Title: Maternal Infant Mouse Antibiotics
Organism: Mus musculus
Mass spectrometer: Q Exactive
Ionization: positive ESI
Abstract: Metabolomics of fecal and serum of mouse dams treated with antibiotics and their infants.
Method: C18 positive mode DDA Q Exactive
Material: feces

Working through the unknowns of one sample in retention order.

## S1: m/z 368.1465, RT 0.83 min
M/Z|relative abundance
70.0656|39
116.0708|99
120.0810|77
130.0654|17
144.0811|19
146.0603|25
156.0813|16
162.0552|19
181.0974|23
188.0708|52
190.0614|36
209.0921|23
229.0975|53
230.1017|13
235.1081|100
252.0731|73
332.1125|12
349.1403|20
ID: By mass alone: 144.0811 C10H10N+, 130.0654 C9H8N+, 120.0810 C8H10N+, 116.0708 C5H10NO2+, 70.0656 C4H8N+. Commonly read as 130.0654 (indole methylene), 120.0810 (phenylalanine immonium), 70.0656 (proline immonium), though other structures fit.

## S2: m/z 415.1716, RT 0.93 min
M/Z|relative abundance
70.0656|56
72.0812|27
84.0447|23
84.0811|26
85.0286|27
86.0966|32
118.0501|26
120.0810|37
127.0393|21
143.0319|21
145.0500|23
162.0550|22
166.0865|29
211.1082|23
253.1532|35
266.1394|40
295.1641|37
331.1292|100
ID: By mass alone: 120.0810 C8H10N+, 86.0966 C5H12N+, 85.0286 C4H5O2+, 72.0812 C4H10N+, 70.0656 C4H8N+. Commonly read as 120.0810 (phenylalanine immonium), 86.0966 (leucine or isoleucine immonium), 70.0656 (proline immonium), though other structures fit. Formula candidates: C18H27N2O9+ (87% of fragment height).

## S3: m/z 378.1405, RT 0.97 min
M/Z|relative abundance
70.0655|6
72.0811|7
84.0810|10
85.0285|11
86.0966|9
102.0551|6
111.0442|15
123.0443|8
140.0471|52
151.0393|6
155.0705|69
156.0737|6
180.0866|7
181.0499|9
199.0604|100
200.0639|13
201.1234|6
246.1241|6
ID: Fragments: 199.0604 C9H11O5+, 155.0705 C8H11O3+, 111.0442 C6H7O2+, 85.0285 C4H5O2+. Likely Glucosyringic acid, COc1cc(C(=O)O)cc(OC)c1OC1OC(CO)C(O)C(O)C1O or a close isomer (C15H20O10, [M+NH4]+). Likely class: Tannins. (p = 0.89).
Structure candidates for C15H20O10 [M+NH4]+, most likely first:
  Glucosyringic acid, COc1cc(C(=O)O)cc(OC)c1OC1OC(CO)C(O)C(O)C1O, p=0.38
  Benzoic acid + 1O, 2MeO, O-Hex, COc1cc(C(=O)OC2OC(CO)C(O)C(O)C2O)cc(OC)c1O, p=0.12
  other, p=0.50

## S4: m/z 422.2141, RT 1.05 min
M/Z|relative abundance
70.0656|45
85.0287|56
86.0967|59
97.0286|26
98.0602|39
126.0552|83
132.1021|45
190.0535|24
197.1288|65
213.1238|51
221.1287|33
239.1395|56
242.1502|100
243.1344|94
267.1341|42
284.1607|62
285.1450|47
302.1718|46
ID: Neutral losses: C6H12O6 to 242.1502. Fragments: 243.1344 C11H19N2O4+, 242.1502 C11H20N3O3+, 197.1288 C10H17N2O2+, 126.0552 C6H8NO2+. C17H32N3O9+; most likely C17H31N3O9 as [M+H]+. No structure assigned. (p = 0.78)

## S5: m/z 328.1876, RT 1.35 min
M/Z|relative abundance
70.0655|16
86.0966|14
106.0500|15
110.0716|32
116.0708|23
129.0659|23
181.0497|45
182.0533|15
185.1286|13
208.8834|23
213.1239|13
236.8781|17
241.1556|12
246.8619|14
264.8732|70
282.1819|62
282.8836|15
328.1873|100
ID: Neutral losses: CH2O2 to 282.1819. Ion formula probably C15H26N3O5+. The call may need more than this one scan. (p = 0.70)

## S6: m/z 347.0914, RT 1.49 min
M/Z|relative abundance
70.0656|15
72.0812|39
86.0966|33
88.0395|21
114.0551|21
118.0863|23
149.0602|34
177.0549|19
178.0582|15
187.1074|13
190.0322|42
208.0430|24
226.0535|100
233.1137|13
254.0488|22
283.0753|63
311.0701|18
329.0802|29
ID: Neutral losses: H2O to 329.0802, 2 H2O to 311.0701, CH2O2 + H2O to 283.0753. Fragment formulas: 283.0753 C12H15N2O4S+, 226.0535 C10H12NO3S+, 190.0322 C10H8NOS+, 149.0602 C9H9O2+, 86.0966 C5H12N+, 72.0812 C4H10N+. Ion formula probably C13H19N2O7S+. (p = 0.53)

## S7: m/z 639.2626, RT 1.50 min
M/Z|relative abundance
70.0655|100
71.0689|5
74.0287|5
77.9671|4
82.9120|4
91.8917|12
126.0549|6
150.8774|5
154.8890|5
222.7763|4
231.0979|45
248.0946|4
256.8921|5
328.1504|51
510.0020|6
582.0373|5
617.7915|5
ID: By mass alone: 126.0549 C6H8NO2+, 70.0655 C4H8N+. Commonly read as 70.0655 (proline immonium), though other structures fit.

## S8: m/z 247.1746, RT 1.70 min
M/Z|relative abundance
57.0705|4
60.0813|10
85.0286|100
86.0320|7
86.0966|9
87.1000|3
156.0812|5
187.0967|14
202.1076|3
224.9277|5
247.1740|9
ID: By mass alone: 60.0813 C3H10N+.
